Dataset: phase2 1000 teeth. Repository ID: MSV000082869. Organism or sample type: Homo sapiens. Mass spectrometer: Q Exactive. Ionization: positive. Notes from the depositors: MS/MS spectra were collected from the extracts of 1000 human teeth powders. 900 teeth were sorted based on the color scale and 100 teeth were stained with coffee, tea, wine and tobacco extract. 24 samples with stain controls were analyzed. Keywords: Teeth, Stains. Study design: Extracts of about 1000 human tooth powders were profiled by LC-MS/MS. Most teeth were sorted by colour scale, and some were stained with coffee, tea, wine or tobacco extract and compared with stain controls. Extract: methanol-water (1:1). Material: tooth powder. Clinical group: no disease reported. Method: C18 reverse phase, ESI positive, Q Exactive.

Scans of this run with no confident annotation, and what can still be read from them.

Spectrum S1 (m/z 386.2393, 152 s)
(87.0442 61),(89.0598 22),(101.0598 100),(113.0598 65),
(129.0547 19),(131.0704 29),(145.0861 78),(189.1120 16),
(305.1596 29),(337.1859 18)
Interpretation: Small ions: 145.0861 C7H13O3+, 131.0704 C6H11O3+, 129.0547 C6H9O3+, 113.0598 C6H9O2+, 101.0598 C5H9O2+, 89.0598 C4H9O2+, 87.0442 C4H7O2+. Often a marker: 89.0598 (polyethylene glycol unit); isomers are possible. No formula scored well. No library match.

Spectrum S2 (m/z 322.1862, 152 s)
(87.0443 12) C4H7O2+,(89.0599 23) C4H9O2+,(113.0598 100) C6H9O2+,(114.0633 10),
(127.0755 10) C7H11O2+ (loss of C7H17NO5),(133.0861 16) C6H13O3+ (loss of C8H15NO4),(151.0969 9) C6H15O4+ (loss of C8H13NO3),(199.0967 59),
(287.1494 12) C14H23O6+ (loss of H2O + NH3),(305.1597 19) C14H25O7+ (loss of NH3)
Interpretation: Likely formula C14H24O7 ([M+NH4]+, ion C14H28NO7+).

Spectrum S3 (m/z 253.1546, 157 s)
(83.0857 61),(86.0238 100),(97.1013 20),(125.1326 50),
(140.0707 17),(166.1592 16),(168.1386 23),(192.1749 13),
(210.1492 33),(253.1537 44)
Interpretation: Precursor loses HNCO to 210.1492. Small ions: 168.1386 C10H18NO+, 166.1592 C11H20N+, 140.0707 C7H10NO2+, 125.1326 C9H17+, 97.1013 C7H13+, 86.0238 C3H4NO2+, 83.0857 C6H11+. Tentative formulas, best first: C13H21N2O3+ (score 0.46, explains 88%). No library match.

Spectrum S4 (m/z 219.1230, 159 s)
(87.0442 6) C4H7O2+ (loss of C6H12O3),(109.0648 6) C7H9O+ (loss of C3H10O4),(113.0598 100) C6H9O2+ (loss of C4H10O3),(127.0756 12) C7H11O2+ (loss of C3H8O3),
(141.0912 15) C8H13O2+ (loss of C2H6O3),(159.0208 26),(187.0963 7) C9H15O4+ (loss of CH4O),(203.1435 23)
Interpretation: Likely formula C10H18O5 ([M+H]+, ion C10H19O5+).
Possible structures for C10H18O5 [M+H]+ (probability): 0.09 2-[2-(2-hydroxyethoxy)ethoxy]ethyl 2-methylprop-2-enoate, C=C(C)C(=O)OCCOCCOCCO | 0.03 CC(=O)CCCC(=O)OCCOCCO (in silico) | 0.03 O=C(OCCOCCOCCO)C1CC1 (in silico) | 0.85 something else

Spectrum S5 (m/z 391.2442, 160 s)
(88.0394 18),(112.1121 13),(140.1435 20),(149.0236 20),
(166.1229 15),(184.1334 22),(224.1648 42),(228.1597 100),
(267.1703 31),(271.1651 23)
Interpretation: Tentative formulas, best first: C18H35N2O7+ (score 0.89, explains 93%). Top candidate: [M+H]+ of C18H34N2O7. Under C18H35N2O7+: fragment formulas: 271.1651 C13H23N2O4+, 228.1597 C12H22NO3+, 224.1648 C13H22NO2+, 184.1334 C10H18NO2+, 166.1229 C10H16NO+, 149.0236 C8H5O3+, 140.1435 C9H18N+, 112.1121 C7H14N+, 88.0394 C3H6NO2+. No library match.

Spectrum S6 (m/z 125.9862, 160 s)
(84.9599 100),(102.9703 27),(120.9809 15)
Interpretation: Reads as calcium adduct ion (CaC3H4NO2+).

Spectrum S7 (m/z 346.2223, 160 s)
(87.0442 4) C4H7O2+,(89.0598 44) C4H9O2+,(133.0649 6) C9H9O+,(133.0860 7) C6H13O3+,
(135.0805 24) C9H11O+,(161.0963 23) C11H13O+ (loss of C6H19NO5),(177.1125 9) C8H17O4+ (loss of C9H15NO2),(205.1225 8),
(311.1851 100) C17H27O5+ (loss of H2O + NH3)
Interpretation: Likely formula C17H28O6 ([M+NH4]+, ion C17H32NO6+).

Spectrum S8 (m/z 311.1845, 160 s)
(87.0442 8) C4H7O2+,(89.0598 100),(121.0649 8) C8H9O+ (loss of C9H18O4),(133.0648 21) C9H9O+ (loss of C8H18O4),
(133.0860 15),(133.1012 10) C10H13+ (loss of C7H14O5),(135.0805 68) C9H11O+ (loss of C8H16O4),(161.0963 54) C11H13O+ (loss of C6H14O4),
(205.1226 12) C13H17O2+ (loss of C4H10O3),(311.1832 21) C17H27O5+ (precursor)
Interpretation: Tentative composition C17H27O5+.

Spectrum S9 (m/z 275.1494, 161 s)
(95.0856 32) C7H11+ (loss of C6H12O6),(98.0965 20),(123.0805 100) C8H11O+ (loss of C5H12O5),(151.0756 23) C9H11O2+ (loss of C4H12O4),
(168.1385 45),(169.0861 15) C9H13O3+ (loss of C4H10O3),(169.1419 26),(170.1448 47),
(185.1174 35) C10H17O3+ (loss of C3H6O3),(213.1124 22) C11H17O4+ (loss of C2H6O2)
Interpretation: Likely formula C13H22O6 ([M+H]+, ion C13H23O6+).

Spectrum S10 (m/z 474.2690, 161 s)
(87.0442 20) C4H7O2+,(101.0598 19) C5H9O2+,(113.0598 25) C6H9O2+,(123.1170 9) C9H15+,
(140.0683 100),(145.0860 53) C7H13O3+,(166.0505 7) C8H8NO3+,(219.1748 8) C15H23O+,
(260.1493 26) C12H22NO5+,(439.1504 6)
Interpretation: Likely formula C23H39NO9 ([M+H]+, ion C23H40NO9+). A better scan would help confirm this.
Possible structures for C23H39NO9 [M+H]+ (probability): 0.18 COC(=O)CCC(=O)OCCOCCN1C(C)(C)CC(OC(=O)CCC(=O)OC)CC1(C)C (in silico) | 0.82 something else

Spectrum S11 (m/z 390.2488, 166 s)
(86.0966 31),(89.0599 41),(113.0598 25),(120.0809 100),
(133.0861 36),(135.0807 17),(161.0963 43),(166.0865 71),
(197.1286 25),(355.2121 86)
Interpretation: Precursor loses H2O + NH3 to 355.2121. Tentative formulas, best first: C19H36NO7+ (score 0.72, explains 90%). Under C19H36NO7+: peaks explained: 355.2121 C19H31O6+, 166.0865 C9H12NO2+, 161.0963 C11H13O+, 135.0807 C9H11O+, 133.0861 C6H13O3+, 113.0598 C6H9O2+, 89.0599 C4H9O2+. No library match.

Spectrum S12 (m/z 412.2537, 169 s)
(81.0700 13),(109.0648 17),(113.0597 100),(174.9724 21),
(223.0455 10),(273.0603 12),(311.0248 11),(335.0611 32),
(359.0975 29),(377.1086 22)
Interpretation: Small ions: 113.0597 C6H9O2+, 109.0648 C7H9O+, 81.0700 C6H9+. No formula scored well. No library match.

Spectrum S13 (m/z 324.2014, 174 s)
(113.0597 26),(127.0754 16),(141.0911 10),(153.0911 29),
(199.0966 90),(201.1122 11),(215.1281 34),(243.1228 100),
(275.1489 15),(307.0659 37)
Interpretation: Small ions: 113.0597 C6H9O2+. No formula scored well. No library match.

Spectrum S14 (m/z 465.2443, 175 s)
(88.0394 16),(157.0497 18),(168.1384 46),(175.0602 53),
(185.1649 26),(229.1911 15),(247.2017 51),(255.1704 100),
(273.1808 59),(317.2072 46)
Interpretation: Small ions: 168.1384 C10H18NO+, 88.0394 C3H6NO2+. No formula scored well. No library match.

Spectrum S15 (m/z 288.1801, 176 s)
(89.0598 48) C4H9O2+ (*CCOCCO),(93.0699 15) C7H9+ (loss of C7H17NO5),(121.0648 100) C8H9O+ (*CCOc1ccccc1),(133.0859 24) C6H13O3+ (*CCOCCOCCO),
(147.0805 6) C10H11O+ (loss of C4H15NO4),(165.0911 46),(177.1122 5) C8H17O4+ (*CCOCCOCCOCCO),(209.1172 11) C12H17O3+ (*CCOCCOCCOc1ccccc1),
(271.1538 49) C14H23O5+ (loss of NH3)
Interpretation: [M+NH4]+ of C14H22O5, probably 2-[2-[2-(2-phenoxyethoxy)ethoxy]ethoxy]ethanol, OCCOCCOCCOCCOc1ccccc1. Likely class: Phenol ethers.
Possible structures for C14H22O5 [M+NH4]+ (probability): 0.75 2-[2-[2-(2-phenoxyethoxy)ethoxy]ethoxy]ethanol, OCCOCCOCCOCCOc1ccccc1 | 0.25 something else

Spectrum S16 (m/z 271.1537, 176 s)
(89.0598 41) C4H9O2+ (loss of C10H14O3),(91.0543 5) C7H7+ (loss of C7H16O5),(93.0700 19) C7H9+ (loss of C7H14O5),(121.0649 100) C8H9O+ (loss of C6H14O4),
(133.0860 14) C6H13O3+ (loss of C8H10O2),(147.0804 5) C10H11O+ (loss of C4H12O4),(165.0912 31) C10H13O2+ (loss of C4H10O3),(271.1547 7) C14H23O5+ (precursor)
Interpretation: [M+H]+ of C14H22O5; a weak lead is 2-[2-[2-(2-phenoxyethoxy)ethoxy]ethoxy]ethanol, OCCOCCOCCOCCOc1ccccc1 or something close to it. Likely class: Phenol ethers.
Possible structures for C14H22O5 [M+H]+ (probability): 0.45 2-[2-[2-(2-phenoxyethoxy)ethoxy]ethoxy]ethanol, OCCOCCOCCOCCOc1ccccc1 | 0.55 something else

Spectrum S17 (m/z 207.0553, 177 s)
(179.0605 100) C12H7N2+ (loss of CO),(197.0711 33),(207.0549 10) C13H7N2O+ (precursor)
Interpretation: [M+H-H2O]+ of C13H8N2O2, probably phenazine-1-carboxylic acid, O=C(O)c1cccc2nc3ccccc3nc12.
Possible structures for C13H8N2O2 [M+H-H2O]+ (probability): 0.87 phenazine-1-carboxylic acid, O=C(O)c1cccc2nc3ccccc3nc12 | 0.13 something else

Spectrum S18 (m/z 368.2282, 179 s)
(89.0598 20) C4H9O2+,(113.0598 30) C6H9O2+,(133.0860 27) C6H13O3+,(141.0911 21) C8H13O2+,
(169.0860 8) C9H13O3+ (loss of C7H21NO5),(199.0966 100) C10H15O4+ (loss of C6H19NO4),(201.1122 33) C10H17O4+ (loss of C6H17NO4),(243.1228 14),
(287.1488 48) C14H23O6+ (loss of C2H11NO2),(319.1751 22) C15H27O7+ (loss of CH7NO)
Interpretation: Tentative composition C16H34NO8+. Another ion of the same compound would help confirm this.

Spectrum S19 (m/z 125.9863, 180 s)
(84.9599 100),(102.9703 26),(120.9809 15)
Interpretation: Reads as calcium adduct ion (CaC3H4NO2+).

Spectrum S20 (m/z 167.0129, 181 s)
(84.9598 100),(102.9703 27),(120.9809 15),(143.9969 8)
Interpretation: Likely inorganic or metal-containing ion.

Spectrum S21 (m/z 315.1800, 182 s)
(89.0598 31) C4H9O2+,(93.0700 12) C7H9+,(98.0601 5),(113.0598 44) C6H9O2+,
(121.0649 62) C8H9O+ (loss of C8H18O5),(133.0860 13) C6H13O3+ (loss of C10H14O3),(165.0912 20) C10H13O2+ (loss of C6H14O4),(185.1649 11),
(209.1171 5) C12H17O3+ (loss of C4H10O3),(253.1912 100)
Interpretation: Ion formula C16H27O6+; adduct and structure open. A better scan would help confirm this.

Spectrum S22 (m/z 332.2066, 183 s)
(89.0598 50) C4H9O2+ (*CCOCCO),(93.0699 13) C7H9+,(121.0649 100) C8H9O+ (*CCOc1ccccc1),(129.0910 17) C7H13O2+,
(130.0945 11),(133.0860 37) C6H13O3+ (*CCOCCOCCO),(165.0912 47) C10H13O2+ (*CCOCCOc1ccccc1),(177.1123 6) C8H17O4+ (*CCOCCOCCOCCO),
(209.1174 18),(315.1803 43) C16H27O6+ (loss of NH3)
Interpretation: [M+NH4]+ of C16H26O6, probably 2-[2-[2-[2-(2-phenoxyethoxy)ethoxy]ethoxy]ethoxy]ethanol, OCCOCCOCCOCCOCCOc1ccccc1. Likely class: Phenol ethers.
Possible structures for C16H26O6 [M+NH4]+ (probability): 0.76 2-[2-[2-[2-(2-phenoxyethoxy)ethoxy]ethoxy]ethoxy]ethanol, OCCOCCOCCOCCOCCOc1ccccc1 | 0.24 something else

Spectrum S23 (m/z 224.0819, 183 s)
(179.0605 44) C12H7N2+ (loss of CH3NO),(197.0710 9) C12H9N2O+ (loss of HCN),(207.0555 100) C13H7N2O+ (loss of NH3),(224.0822 77) C13H10N3O+ (precursor)
Interpretation: [M+H]+ of C13H9N3O, probably phenazine-1-carboxamide, NC(=O)c1cccc2nc3ccccc3nc12. Likely class: Diazanaphthalenes.
Possible structures for C13H9N3O [M+H]+ (probability): 0.86 phenazine-1-carboxamide, NC(=O)c1cccc2nc3ccccc3nc12 | 0.14 something else

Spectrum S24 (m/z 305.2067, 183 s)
(88.0394 14) C3H6NO2+,(98.0965 21) C6H12N+,(112.0758 11) C6H10NO+ (loss of C8H19NO4),(126.0914 10) C7H12NO+ (loss of C7H17NO4),
(140.1435 12) C9H18N+ (loss of C5H11NO5),(168.1384 100) C10H18NO+ (loss of C4H11NO4),(185.1650 23) C10H21N2O+ (loss of C4H8O4),(229.1550 20) C11H21N2O3+ (loss of C3H8O2),
(243.1705 64) C12H23N2O3+ (loss of C2H6O2),(273.1808 31) C13H25N2O4+ (loss of CH4O)
Interpretation: Likely formula C14H28N2O5 ([M+H]+, ion C14H29N2O5+).

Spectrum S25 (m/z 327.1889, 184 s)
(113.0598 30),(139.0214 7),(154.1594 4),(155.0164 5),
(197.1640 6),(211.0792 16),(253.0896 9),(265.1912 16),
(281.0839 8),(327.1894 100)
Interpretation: Tentative composition C14H28N2NaO5+. Another ion of the same compound would help confirm this.

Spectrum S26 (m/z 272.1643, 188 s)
(88.0758 14) C4H10NO+ (*CC[N+](C)(C)[O-]),(113.0598 43) C6H9O2+ (loss of C11H13N),(167.0857 100) C13H11+ (*C(c1ccccc1)c1ccccc1),(223.0969 6)
Interpretation: [M+H]+ of C17H21NO2, probably Diphenhydramine-N-oxide, C[N+](C)([O-])CCOC(c1ccccc1)c1ccccc1. Likely class: Benzene and substituted derivatives.
Possible structures for C17H21NO2 [M+H]+ (probability): 0.87 Diphenhydramine-N-oxide, C[N+](C)([O-])CCOC(c1ccccc1)c1ccccc1 | 0.13 something else

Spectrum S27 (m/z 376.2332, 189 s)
(87.0442 62) C4H7O2+,(89.0598 18) C4H9O2+,(113.0598 81) C6H9O2+,(121.0650 33) C8H9O+,
(123.0240 21),(165.0712 80),(165.0914 17) C10H13O2+,(181.0859 20) C10H13O3+ (loss of C8H21NO4),
(225.1125 20),(359.1702 100)
Interpretation: Ion formula C18H34NO7+; adduct and structure open. Likely class: Phenol ethers. A better scan would help confirm this.

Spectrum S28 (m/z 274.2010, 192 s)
(95.0856 20) C7H11+ (loss of C7H17NO4),(111.1169 16) C8H15+ (loss of C6H13NO4),(112.0758 12) C6H10NO+ (loss of C8H18O3),(151.1483 32) C11H19+ (loss of C3H9NO4),
(168.1384 35) C10H18NO+ (loss of C4H10O3),(169.1420 100),(189.0547 15),(212.1652 20) C12H22NO2+ (loss of C2H6O2),
(230.1946 13),(256.1732 15)
Interpretation: Ion formula C14H28NO4+; adduct and structure open. A better scan would help confirm this.

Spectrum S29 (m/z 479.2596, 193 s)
(88.0395 14) C3H6NO2+,(98.0966 5) C6H12N+,(111.0442 8) C6H7O2+,(168.1385 23) C10H18NO+,
(171.0654 100) C8H11O4+,(189.0759 57) C8H13O5+,(229.1916 6) C12H25N2O2+,(255.1706 73) C13H23N2O3+,
(273.1809 29) C13H25N2O4+,(317.2073 51) C15H29N2O5+ (loss of C6H10O5)
Interpretation: Likely formula C21H38N2O10 ([M+H]+, ion C21H39N2O10+).

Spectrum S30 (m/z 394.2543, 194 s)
(87.0442 100) C4H7O2+,(97.0762 5) C5H9N2+,(113.0598 6) C6H9O2+,(168.1385 7) C10H18NO+,
(273.1809 12) C13H25N2O4+ (loss of C4H11NO3)
Interpretation: Likely formula C17H32N2O7 ([M+NH4]+, ion C17H36N3O7+). Likely class: Carboxylic acids and derivatives. Another ion of the same compound would help confirm this.

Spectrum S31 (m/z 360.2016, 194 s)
(87.0442 5) C4H7O2+,(101.0598 9) C5H9O2+,(113.0598 100) C6H9O2+,(129.0547 8) C6H9O3+,
(137.0599 23) C8H9O2+,(145.0861 13) C7H13O3+,(181.0860 9) C10H13O3+ (loss of C7H17NO4),(205.0862 23),
(223.0966 7),(311.1488 30) C16H23O6+ (loss of CH7NO)
Interpretation: Tentative composition C17H30NO7+.

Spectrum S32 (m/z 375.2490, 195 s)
(85.0650 100) C5H9O+,(168.1384 5) C10H18NO+,(185.1649 9) C10H21N2O+ (loss of C8H14O5),(247.2017 37) C12H27N2O3+ (loss of C6H8O3),
(281.1859 5) C15H25N2O3+ (loss of C3H10O3)
Interpretation: Likely formula C18H34N2O6 ([M+H]+, ion C18H35N2O6+).

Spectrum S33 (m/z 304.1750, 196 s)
(89.0598 6) C4H9O2+,(109.0649 6) C7H9O+ (loss of C7H17NO5),(113.0597 38) C6H9O2+ (loss of C8H17NO4),(127.0754 6) C7H11O2+ (loss of C7H15NO4),
(153.0911 8) C9H13O2+ (loss of C5H13NO4),(168.1384 5) C10H18NO+ (loss of C4H8O5),(181.0860 36),(199.0965 30) C10H15O4+ (loss of C4H11NO2),
(273.1808 8),(287.1488 100) C14H23O6+ (loss of NH3)
Interpretation: Tentative composition C14H26NO6+.

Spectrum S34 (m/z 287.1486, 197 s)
(81.0701 13) C6H9+,(89.0598 14) C4H9O2+ (loss of C10H14O4),(100.0394 14),(109.0649 16) C7H9O+ (loss of C7H14O5),
(113.0598 100) C6H9O2+ (loss of C8H14O4),(153.0912 17) C9H13O2+ (loss of C5H10O4),(181.0861 60) C10H13O3+ (loss of C4H10O3),(199.0966 36) C10H15O4+ (loss of C4H8O2),
(255.1706 17),(287.1498 62) C14H23O6+ (precursor)
Interpretation: Tentative composition C14H23O6+. This spectrum alone may not be enough to confirm it.
Possible structures for C14H22O6 [M+H]+ (probability): 0.37 C=C(C)C(=O)OCCOCCOCCOC(=O)C(=C)C | 0.63 something else
